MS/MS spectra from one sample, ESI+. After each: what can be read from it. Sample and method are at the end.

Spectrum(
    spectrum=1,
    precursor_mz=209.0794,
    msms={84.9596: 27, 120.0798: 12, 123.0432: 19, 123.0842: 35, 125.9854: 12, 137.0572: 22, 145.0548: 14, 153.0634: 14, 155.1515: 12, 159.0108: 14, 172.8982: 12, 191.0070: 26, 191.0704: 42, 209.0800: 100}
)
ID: Formula: undetermined. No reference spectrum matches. Retention 0.8 min.

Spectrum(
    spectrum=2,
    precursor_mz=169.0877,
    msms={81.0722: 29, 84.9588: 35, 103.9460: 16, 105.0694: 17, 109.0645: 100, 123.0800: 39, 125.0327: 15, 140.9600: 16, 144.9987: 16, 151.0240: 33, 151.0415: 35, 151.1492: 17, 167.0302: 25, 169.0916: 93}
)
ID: Small ions: 105.0694 C8H9+. Formula: undetermined. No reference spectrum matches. Retention 0.9 min.

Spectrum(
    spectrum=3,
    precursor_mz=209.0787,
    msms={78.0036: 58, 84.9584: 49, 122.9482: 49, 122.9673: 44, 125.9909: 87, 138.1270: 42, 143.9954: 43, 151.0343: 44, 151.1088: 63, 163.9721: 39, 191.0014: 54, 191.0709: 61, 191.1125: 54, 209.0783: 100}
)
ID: Best ion formula, uncertain: C9H14NaO4+. This ion alone may not settle the call. Much of the strong signal is not assigned to this ion. Retention 0.9 min.

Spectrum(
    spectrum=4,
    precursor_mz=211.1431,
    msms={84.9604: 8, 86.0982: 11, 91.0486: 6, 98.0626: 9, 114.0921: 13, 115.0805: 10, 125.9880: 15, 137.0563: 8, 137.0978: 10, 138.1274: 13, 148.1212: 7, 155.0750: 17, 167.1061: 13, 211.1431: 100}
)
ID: Best ion formula, uncertain: C11H19N2O2+. This scan alone may not settle the call. Retention 0.9 min.

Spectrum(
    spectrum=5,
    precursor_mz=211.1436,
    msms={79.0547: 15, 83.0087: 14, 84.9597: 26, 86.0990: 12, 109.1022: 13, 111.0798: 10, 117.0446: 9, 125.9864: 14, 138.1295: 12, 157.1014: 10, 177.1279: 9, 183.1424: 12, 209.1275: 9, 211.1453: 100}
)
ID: Best ion formula, uncertain: C11H19N2O2+. This scan alone may not settle the call. Retention 0.9 min.

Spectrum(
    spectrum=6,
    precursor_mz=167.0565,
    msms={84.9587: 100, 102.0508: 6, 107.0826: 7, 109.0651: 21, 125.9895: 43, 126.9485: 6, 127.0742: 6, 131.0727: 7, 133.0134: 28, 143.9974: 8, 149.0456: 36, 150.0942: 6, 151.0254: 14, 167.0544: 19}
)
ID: Best ion formula, uncertain: C6H15OS2+. This ion alone may not settle the call. Much of the strong signal is not assigned to this ion. Retention 0.9 min.

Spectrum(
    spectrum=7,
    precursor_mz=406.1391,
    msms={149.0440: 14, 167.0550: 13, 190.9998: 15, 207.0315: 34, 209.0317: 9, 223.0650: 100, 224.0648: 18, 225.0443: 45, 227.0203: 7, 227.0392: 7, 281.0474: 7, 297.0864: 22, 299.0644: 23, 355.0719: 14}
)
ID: Reads as siloxane background ion. Retention 0.9 min.

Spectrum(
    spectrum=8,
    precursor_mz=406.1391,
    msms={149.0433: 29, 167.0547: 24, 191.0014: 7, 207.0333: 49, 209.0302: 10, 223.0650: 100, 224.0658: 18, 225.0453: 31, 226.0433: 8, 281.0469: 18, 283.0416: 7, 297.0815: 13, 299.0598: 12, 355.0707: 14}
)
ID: Reads as siloxane background ion. Retention 0.9 min.

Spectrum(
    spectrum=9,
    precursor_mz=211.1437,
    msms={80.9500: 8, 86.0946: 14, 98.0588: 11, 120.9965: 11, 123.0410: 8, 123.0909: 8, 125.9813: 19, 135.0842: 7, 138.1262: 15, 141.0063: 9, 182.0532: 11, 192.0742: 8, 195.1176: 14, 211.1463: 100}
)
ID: Formula: undetermined. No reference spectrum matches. Retention 0.9 min.

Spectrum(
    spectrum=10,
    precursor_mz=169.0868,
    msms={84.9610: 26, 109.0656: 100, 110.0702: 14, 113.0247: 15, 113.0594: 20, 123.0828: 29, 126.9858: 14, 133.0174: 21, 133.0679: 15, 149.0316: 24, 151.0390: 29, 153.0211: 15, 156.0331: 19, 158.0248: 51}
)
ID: Losses from the precursor: C4H8 to 113.0247, C2H4O2 to 109.0656. Small ions: 109.0656 C7H9O+. Formula: undetermined. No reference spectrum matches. Retention 0.9 min.

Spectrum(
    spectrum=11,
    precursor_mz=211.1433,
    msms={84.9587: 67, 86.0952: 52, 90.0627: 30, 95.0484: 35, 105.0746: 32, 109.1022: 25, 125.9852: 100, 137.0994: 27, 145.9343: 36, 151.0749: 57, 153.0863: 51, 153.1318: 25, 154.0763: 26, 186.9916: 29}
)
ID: Small ions: 109.1022 C8H13+. Formula: undetermined. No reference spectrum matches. Retention 0.9 min.

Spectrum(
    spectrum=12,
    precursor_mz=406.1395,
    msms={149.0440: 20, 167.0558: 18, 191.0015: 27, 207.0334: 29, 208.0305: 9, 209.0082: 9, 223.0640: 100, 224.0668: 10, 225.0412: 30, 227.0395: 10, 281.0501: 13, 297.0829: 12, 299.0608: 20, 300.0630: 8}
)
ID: Formula: undetermined. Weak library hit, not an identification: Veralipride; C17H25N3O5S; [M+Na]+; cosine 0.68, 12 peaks. Retention 0.9 min.

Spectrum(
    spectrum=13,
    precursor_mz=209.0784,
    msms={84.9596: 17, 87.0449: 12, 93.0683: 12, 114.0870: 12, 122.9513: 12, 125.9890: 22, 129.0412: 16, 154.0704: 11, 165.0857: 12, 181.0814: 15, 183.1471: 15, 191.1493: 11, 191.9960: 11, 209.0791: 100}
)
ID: Small ions: 87.0449 C4H7O2+. Formula: undetermined. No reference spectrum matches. Retention 0.9 min.

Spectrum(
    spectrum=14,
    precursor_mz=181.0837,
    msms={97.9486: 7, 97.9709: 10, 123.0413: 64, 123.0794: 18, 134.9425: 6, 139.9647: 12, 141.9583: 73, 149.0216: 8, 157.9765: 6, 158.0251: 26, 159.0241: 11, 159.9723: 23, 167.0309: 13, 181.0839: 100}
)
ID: Best ion formula, uncertain: C8H14NaO3+. The call may need more than this one scan. Retention 1.0 min.

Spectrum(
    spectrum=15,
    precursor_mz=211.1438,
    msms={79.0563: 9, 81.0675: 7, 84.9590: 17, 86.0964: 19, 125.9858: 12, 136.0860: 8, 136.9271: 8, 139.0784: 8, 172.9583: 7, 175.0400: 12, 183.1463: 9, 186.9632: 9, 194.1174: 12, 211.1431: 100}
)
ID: Composition C11H19N2O2+; not identified further. This scan alone may not settle the call. Retention 1.0 min.

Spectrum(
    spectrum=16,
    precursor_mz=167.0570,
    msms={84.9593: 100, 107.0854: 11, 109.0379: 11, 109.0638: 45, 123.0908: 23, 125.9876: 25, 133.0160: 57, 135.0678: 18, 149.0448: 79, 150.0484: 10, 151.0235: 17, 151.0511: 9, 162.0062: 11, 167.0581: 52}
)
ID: Formula: undetermined. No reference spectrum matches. Retention 1.0 min.

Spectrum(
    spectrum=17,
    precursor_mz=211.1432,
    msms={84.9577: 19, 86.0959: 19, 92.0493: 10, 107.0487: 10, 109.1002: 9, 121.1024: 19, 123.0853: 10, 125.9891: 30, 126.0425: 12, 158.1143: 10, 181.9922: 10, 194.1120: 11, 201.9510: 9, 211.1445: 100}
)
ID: Composition C11H19N2O2+; not identified further. This scan alone may not settle the call. Retention 1.0 min.

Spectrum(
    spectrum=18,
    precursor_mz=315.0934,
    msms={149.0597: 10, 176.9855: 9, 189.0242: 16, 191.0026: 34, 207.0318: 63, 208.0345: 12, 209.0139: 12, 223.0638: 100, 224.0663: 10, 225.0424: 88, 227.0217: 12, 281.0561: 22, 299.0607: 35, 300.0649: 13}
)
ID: Reads as siloxane background ion. Retention 1.0 min.

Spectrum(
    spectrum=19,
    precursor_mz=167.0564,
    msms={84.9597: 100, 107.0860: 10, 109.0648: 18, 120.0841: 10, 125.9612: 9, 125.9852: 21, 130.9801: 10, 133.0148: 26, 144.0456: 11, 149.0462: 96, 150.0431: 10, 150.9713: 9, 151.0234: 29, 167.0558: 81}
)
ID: Losses from the precursor: H2O to 149.0462. Formula: undetermined. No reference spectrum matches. Retention 1.0 min.

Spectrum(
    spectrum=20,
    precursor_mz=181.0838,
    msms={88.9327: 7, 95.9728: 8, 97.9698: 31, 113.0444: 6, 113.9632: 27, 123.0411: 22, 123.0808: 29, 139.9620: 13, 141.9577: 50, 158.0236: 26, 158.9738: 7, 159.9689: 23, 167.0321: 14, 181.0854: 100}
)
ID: Formula: undetermined. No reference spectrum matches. Retention 1.0 min.

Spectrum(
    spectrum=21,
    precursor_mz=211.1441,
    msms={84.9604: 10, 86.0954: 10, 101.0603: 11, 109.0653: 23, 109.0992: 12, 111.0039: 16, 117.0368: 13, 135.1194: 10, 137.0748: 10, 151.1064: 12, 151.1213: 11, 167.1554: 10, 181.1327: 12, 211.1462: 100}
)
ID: Losses from the precursor: CH2O to 181.1327. Small ions: 167.1554 C10H19N2+, 109.0653 C7H9O+, 101.0603 C5H9O2+. Formula: undetermined. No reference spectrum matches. Retention 1.0 min.

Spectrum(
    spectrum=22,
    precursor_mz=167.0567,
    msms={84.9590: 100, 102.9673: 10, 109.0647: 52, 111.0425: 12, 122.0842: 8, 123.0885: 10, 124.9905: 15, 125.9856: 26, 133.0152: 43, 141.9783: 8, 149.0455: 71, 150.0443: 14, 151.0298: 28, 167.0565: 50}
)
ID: Best ion formula, uncertain: C6H7N4O2+. The call may need more than this one scan. Retention 1.0 min.

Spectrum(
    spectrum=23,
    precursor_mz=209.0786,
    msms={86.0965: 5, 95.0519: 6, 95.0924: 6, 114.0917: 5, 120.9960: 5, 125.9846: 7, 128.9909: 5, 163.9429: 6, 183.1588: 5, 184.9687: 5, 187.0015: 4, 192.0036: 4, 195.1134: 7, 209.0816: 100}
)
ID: Formula: undetermined. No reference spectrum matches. Retention 1.0 min.

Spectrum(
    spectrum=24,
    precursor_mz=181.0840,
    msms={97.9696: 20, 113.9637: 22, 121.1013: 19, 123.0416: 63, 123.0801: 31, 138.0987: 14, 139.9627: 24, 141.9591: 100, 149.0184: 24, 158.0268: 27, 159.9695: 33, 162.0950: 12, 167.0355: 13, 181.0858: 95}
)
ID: Formula: undetermined. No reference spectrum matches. Retention 1.1 min.

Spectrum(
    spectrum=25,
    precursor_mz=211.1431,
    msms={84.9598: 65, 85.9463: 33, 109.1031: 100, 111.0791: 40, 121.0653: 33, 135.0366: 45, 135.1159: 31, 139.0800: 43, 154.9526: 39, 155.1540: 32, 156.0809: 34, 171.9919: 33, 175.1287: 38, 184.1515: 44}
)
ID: Small ions: 155.1540 C9H19N2+, 121.0653 C8H9O+. Formula: undetermined. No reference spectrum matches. Retention 1.1 min.

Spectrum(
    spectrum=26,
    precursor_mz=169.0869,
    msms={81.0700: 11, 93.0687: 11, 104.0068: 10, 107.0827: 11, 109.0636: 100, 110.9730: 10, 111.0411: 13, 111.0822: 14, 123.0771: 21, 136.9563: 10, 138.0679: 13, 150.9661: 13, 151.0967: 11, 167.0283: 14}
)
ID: Composition C9H13O3+; not identified further. This scan alone may not settle the call. Retention 1.1 min.

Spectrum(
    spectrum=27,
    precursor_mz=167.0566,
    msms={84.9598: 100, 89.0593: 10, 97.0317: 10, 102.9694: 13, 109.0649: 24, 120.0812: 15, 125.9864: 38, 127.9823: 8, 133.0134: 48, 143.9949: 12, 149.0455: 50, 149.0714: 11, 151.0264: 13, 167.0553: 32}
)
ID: Best ion formula, uncertain: C6H7N4O2+. The call may need more than this one scan. Retention 1.1 min.

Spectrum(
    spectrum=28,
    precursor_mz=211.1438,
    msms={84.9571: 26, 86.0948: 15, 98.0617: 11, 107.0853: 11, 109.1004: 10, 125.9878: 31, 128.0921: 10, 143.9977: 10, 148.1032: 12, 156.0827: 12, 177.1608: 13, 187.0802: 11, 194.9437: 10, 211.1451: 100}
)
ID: Best ion formula, uncertain: C11H19N2O2+. This scan alone may not settle the call. Much of the strong signal is not assigned to this ion. Retention 1.1 min.

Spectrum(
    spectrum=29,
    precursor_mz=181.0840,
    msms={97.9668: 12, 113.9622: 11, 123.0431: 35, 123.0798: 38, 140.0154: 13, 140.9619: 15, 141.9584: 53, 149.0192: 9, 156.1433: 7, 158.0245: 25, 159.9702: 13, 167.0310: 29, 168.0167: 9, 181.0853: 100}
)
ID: Best ion formula, uncertain: C8H14NaO3+. The call may need more than this one scan. Retention 1.1 min.

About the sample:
Mass spectrometer: maXis
Method: maXis
Run type: blank
Dataset: UCSF E lenta cultures of 30 isolates
